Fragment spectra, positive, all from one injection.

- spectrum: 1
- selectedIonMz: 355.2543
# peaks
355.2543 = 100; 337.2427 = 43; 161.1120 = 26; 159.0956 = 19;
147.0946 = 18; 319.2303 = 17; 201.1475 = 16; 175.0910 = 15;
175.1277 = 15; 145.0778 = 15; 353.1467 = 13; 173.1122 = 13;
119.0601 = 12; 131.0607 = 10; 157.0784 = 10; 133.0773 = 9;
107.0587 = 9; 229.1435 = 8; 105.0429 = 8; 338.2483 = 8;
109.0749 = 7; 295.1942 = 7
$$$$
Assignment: Precursor loses H2O to 337.2427. Small ions: 131.0607 C8H7N2+, 119.0601 C7H7N2+. Retention time: 252 s.

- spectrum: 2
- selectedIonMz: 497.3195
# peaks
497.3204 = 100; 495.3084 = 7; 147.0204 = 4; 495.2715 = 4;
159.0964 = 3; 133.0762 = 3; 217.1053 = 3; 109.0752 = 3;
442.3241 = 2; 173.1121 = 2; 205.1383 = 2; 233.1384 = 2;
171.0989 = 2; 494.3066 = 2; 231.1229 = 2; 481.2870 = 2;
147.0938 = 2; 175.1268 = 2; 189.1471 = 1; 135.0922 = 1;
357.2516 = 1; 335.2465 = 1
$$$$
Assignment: Small ions: 133.0762 C8H9N2+. Retention time: 253 s.

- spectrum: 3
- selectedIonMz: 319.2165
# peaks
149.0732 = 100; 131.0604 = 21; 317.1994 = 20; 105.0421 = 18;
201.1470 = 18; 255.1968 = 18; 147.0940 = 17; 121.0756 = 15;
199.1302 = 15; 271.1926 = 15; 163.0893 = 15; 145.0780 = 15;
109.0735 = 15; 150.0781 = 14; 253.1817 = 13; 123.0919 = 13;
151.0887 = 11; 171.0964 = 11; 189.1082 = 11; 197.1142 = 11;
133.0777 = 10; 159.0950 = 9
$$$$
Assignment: Small ions: 131.0604 C8H7N2+, 123.0919 C7H11N2+, 121.0756 C7H9N2+. Retention time: 259 s.

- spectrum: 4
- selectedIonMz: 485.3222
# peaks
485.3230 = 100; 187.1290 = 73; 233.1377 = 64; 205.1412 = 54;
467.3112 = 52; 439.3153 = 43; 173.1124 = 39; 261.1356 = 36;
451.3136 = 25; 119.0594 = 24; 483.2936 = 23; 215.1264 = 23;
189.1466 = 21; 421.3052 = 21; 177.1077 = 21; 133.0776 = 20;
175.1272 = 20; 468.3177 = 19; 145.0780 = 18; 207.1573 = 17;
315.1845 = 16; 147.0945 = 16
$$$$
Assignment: Precursor loses H2O to 467.3112, CH2O2 to 439.3153, CH2O2 + H2O to 421.3052. Retention time: 269 s.

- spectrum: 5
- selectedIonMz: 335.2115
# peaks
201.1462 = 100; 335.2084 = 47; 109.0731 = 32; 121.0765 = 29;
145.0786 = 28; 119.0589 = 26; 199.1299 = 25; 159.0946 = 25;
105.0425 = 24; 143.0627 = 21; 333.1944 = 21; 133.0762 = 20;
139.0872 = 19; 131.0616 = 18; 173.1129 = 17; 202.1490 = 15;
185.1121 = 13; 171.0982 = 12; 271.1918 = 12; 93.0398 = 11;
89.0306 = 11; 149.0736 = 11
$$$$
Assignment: Small ions: 133.0762 C8H9N2+, 121.0765 C7H9N2+. Retention time: 270 s.

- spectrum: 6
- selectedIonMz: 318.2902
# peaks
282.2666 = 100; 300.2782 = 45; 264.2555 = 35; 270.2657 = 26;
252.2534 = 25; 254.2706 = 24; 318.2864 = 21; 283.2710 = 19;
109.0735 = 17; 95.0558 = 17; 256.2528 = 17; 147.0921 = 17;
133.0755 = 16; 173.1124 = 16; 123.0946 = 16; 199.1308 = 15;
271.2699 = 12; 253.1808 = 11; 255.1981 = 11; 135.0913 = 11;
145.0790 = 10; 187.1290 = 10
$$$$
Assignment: Precursor loses H2O to 300.2782. Small ions: 147.0921 C9H11N2+, 135.0913 C8H11N2+, 133.0755 C8H9N2+. Retention time: 280 s.

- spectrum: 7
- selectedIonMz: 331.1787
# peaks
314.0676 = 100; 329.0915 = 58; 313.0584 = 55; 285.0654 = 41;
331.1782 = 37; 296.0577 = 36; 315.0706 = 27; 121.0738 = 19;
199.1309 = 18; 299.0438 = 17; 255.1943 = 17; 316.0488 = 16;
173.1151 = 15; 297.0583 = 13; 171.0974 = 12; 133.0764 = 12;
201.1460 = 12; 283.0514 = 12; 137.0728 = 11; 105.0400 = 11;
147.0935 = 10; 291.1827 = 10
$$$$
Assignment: Small ions: 133.0764 C8H9N2+. Retention time: 282 s.

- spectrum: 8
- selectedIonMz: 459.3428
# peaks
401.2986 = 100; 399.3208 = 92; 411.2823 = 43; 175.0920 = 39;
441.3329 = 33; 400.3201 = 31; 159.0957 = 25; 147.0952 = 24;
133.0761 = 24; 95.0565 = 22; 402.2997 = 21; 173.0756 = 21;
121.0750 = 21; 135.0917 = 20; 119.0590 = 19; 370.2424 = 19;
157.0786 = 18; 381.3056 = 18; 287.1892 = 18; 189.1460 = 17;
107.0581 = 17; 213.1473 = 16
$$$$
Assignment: Precursor loses C2H4O2 to 399.3208. Small ions: 135.0917 C8H11N2+, 133.0761 C8H9N2+. Retention time: 285 s.

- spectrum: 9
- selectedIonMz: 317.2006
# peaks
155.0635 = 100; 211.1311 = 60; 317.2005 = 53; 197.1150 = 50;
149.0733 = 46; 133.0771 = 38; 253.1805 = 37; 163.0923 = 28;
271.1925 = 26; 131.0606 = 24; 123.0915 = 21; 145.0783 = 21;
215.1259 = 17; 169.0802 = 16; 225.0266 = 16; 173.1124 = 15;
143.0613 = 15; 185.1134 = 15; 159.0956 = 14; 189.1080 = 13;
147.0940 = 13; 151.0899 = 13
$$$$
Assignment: Small ions: 131.0606 C8H7N2+, 123.0915 C7H11N2+. Retention time: 287 s.

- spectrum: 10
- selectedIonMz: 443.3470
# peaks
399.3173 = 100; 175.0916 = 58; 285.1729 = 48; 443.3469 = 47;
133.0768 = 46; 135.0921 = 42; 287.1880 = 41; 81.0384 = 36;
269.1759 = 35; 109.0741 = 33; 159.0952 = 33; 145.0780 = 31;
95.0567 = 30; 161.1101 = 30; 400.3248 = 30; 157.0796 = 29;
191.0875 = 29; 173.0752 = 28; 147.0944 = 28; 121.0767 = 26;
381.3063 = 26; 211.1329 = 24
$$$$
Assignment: Small ions: 135.0921 C8H11N2+. Retention time: 291 s.

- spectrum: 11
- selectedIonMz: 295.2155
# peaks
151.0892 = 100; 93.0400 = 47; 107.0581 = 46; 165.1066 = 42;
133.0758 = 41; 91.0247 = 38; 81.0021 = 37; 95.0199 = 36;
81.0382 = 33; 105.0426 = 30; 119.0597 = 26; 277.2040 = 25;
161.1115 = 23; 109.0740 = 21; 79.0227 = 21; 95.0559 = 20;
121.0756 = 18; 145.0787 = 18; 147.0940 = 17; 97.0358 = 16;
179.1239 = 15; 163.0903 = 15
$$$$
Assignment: Precursor loses H2O to 277.2040. Small ions: 133.0758 C8H9N2+, 121.0756 C7H9N2+. Retention time: 313 s.

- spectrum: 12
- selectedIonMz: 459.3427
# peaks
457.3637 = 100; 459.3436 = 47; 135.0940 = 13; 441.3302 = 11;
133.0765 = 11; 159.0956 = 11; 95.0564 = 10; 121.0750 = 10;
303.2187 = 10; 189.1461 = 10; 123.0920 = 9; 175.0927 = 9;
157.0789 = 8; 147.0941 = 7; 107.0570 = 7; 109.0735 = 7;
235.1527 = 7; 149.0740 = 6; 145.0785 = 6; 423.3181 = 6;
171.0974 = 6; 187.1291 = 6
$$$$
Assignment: Precursor loses H2O to 441.3302. Small ions: 133.0765 C8H9N2+, 123.0920 C7H11N2+. Retention time: 316 s.

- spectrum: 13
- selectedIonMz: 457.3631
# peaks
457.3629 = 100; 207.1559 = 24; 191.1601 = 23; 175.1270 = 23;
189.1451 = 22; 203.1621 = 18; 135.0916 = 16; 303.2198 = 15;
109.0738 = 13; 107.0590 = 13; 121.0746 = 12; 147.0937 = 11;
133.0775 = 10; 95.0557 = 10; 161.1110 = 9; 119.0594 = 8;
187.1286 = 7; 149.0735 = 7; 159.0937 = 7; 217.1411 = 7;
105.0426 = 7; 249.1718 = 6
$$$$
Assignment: Small ions: 135.0916 C8H11N2+. Retention time: 326 s.

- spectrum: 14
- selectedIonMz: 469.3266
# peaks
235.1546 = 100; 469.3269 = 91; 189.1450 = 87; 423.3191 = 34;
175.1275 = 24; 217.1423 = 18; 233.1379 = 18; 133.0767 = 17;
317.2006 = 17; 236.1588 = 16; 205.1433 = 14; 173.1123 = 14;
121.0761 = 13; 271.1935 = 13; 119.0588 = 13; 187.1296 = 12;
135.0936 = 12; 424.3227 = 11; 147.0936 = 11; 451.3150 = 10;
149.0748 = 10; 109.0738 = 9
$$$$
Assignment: Precursor loses H2O to 451.3150, CH2O2 to 423.3191. Small ions: 121.0761 C7H9N2+. Retention time: 328 s.

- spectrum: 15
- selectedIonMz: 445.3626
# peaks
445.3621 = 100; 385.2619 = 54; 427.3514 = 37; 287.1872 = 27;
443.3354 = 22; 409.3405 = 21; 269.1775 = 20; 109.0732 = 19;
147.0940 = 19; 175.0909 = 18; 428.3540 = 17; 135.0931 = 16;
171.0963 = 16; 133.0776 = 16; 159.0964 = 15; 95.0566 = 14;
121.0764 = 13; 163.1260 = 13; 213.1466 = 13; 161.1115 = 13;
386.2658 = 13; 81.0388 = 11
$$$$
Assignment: Precursor loses H2O to 427.3514, 2 H2O to 409.3405. Small ions: 121.0764 C7H9N2+. Retention time: 334 s.

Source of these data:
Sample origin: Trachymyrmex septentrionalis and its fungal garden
Mass spectrometer: impact HD
Extract: dichloromethane:methanol 2:1
Material: fungus garden
Latitude and longitude as deposited: 34.59 N, 78.45 W
Project: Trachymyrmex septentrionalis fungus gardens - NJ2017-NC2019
